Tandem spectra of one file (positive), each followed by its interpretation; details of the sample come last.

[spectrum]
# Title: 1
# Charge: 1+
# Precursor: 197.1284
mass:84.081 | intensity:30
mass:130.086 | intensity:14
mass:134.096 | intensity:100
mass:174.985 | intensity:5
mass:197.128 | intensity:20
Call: Likely alpha-Amino-1H-pyrrole-1-hexanoic acid, NC(CCCCn1cccc1)C(=O)O (C10H16N2O2, [M+H]+). Class: Carboxylic acids and derivatives. RT = 1.9 min.
Possible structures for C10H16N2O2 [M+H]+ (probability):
  alpha-Amino-1H-pyrrole-1-hexanoic acid, NC(CCCCn1cccc1)C(=O)O: 72%
  not listed: 28%

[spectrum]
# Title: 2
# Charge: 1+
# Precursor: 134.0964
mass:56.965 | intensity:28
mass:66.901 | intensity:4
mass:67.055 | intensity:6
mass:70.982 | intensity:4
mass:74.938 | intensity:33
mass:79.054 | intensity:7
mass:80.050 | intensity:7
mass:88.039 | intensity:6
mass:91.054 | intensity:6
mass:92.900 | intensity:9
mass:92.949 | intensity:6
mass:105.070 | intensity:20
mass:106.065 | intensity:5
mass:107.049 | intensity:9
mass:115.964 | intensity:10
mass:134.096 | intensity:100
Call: Neutral losses: C2H4 to 106.065. Main product ions: 105.070 C8H9+, 79.054 C6H7+. Ion formula C9H12N+; adduct and structure open. May be an in-source fragment. RT = 1.9 min

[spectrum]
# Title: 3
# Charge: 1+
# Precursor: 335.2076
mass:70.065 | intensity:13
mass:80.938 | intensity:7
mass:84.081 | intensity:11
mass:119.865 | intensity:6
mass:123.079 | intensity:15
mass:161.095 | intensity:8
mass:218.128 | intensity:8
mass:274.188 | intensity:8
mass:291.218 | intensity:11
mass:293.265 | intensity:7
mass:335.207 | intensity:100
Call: Neutral losses: CO2 to 291.218. Ion C17H27N4O3+, likely [M+H]+ of C17H26N4O3; structure open. A better scan would help confirm this. RT = 2.0 min

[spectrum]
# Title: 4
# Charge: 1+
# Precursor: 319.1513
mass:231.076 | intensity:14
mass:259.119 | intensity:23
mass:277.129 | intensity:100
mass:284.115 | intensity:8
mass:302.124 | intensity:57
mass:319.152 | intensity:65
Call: Neutral losses: NH3 to 302.124. Tentative composition C14H19N6O3+. RT = 1.9 min

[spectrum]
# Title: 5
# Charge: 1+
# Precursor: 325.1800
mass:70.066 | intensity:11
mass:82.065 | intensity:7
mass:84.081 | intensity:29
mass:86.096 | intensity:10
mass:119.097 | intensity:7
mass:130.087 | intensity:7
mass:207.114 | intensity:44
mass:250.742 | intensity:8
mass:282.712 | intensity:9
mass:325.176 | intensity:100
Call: Low-mass fragments fit 130.087 C6H12NO2+, 86.096 C5H12N+, 84.081 C5H10N+, 82.065 C5H8N+, 70.066 C4H8N+. Possible markers: 86.096 (leucine or isoleucine immonium), 84.081 (lysine or pipecolate immonium), 70.066 (proline immonium). RT = 2.0 min

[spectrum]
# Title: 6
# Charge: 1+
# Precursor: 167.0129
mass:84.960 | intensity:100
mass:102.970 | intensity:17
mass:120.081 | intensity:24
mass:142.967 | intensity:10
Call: Likely calcium adduct ion: CaC5H7N2O2+. RT = 2.0 min

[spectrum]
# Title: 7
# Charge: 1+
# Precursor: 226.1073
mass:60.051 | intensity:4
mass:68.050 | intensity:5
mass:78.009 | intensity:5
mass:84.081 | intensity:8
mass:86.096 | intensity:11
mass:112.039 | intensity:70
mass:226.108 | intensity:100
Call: Tentative composition C11H16NO4+. RT = 2.0 min

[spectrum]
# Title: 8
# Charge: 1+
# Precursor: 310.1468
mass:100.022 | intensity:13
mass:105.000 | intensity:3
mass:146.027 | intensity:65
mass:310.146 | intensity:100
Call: Tentative composition C16H24NO3S+. A better scan would help confirm this. RT = 2.0 min

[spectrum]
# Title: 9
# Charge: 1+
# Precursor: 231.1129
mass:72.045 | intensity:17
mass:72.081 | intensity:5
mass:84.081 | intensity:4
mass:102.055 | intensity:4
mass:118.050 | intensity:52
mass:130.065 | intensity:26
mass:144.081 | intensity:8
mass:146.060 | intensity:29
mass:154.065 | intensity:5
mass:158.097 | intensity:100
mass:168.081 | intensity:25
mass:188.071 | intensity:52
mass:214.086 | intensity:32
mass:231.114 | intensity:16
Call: Neutral losses: NH3 to 214.086. Likely Tetrahydroharman-3-carboxylic acid, CC1NC(C(=O)O)Cc2c1[nH]c1ccccc21 (C13H14N2O2, [M+H]+). Class: Harmala alkaloids. RT = 2.0 min.
Possible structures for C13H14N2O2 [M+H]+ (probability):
  Tetrahydroharman-3-carboxylic acid, CC1NC(C(=O)O)Cc2c1[nH]c1ccccc21: 86%
  not listed: 14%

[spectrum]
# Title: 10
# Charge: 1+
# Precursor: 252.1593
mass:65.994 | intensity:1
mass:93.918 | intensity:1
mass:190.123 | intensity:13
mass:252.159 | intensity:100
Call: Ion C14H22NO3+, likely [M+H]+ of C14H21NO3; structure open. RT = 1.8 min

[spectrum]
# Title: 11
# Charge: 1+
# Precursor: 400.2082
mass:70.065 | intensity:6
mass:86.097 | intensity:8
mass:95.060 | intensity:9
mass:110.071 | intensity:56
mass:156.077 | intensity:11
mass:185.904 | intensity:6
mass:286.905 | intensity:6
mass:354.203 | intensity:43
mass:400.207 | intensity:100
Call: Neutral losses: CH2O2 to 354.203. Tentative composition C18H30N3O7+. This ion alone may not settle the call. RT = 1.9 min

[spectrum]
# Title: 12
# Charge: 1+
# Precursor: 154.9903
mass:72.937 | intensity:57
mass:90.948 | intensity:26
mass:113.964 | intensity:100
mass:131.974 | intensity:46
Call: Likely inorganic or metal-containing ion. RT = 1.9 min

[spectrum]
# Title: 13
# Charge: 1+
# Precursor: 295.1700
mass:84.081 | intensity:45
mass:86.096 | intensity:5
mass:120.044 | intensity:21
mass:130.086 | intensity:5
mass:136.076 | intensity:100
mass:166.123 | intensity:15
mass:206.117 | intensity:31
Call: Low-mass fragments fit 84.081 C5H10N+. Possible markers: 84.081 (lysine or pipecolate immonium). RT = 1.9 min

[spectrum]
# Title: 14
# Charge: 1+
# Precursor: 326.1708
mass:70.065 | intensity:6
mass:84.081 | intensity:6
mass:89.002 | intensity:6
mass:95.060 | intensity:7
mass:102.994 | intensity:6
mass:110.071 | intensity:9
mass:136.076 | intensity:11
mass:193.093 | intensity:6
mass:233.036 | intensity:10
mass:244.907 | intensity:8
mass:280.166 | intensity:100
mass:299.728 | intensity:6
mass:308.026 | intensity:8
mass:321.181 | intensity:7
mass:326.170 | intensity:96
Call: Neutral losses: CH2O2 to 280.166. Ion C15H24N3O5+, likely [M+H]+ of C15H23N3O5; structure open. RT = 1.9 min.
Possible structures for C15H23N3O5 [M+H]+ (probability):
  O=C(O)CCCCCCCC(=O)NC(Cc1cnc[nH]1)C(=O)O (in silico): 15%
  not listed: 85%

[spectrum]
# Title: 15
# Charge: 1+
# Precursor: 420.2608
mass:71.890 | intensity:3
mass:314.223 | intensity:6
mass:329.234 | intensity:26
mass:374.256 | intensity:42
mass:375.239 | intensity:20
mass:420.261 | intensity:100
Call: Neutral losses: CH3NO to 375.239, CH2O2 to 374.256. RT = 1.9 min

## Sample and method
Species: Mus musculus
Mass spectrometer: Q Exactive
Time: post stress
Material: stool
Extract: methanol-water (1:1)
Treatment: BBS (control)
Method: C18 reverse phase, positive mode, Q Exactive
Sleep: ad libitum
Latitude and longitude as deposited: 42.06 N, 87.67 W
Strain: C57BL/6N
Dataset: ONR Primary - Stool
Accession: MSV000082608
